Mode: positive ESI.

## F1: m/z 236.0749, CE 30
64.9862 -- 46
141.0008 -- 279 "C6H5O2S+ (C6H9N lost)"
219.0479 -- 999 "C12H11O2S+ (NH3 lost)"
Annotation: Ion formula probably C12H14NO2S+. (p = 0.51). Eluted at 12.3 min.

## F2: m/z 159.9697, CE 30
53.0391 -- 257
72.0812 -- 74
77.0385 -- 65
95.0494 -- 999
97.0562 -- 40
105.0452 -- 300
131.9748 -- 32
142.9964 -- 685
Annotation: No annotation. Eluted at 12.3 min.

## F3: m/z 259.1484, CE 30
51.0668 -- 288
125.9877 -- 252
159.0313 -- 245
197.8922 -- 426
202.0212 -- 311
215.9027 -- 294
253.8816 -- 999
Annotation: Reads as inorganic or metal-containing ion. A better scan would help confirm this. (p = 0.78). Eluted at 12.3 min.

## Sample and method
Source: Homo sapiens
MS platform: Thermo Q Exactive Plus Orbitrap
Time: time point 16
Material: jejunum lumen supernatant
Method: HILIC, positive mode
Sample: factor: Time point 16
Dataset: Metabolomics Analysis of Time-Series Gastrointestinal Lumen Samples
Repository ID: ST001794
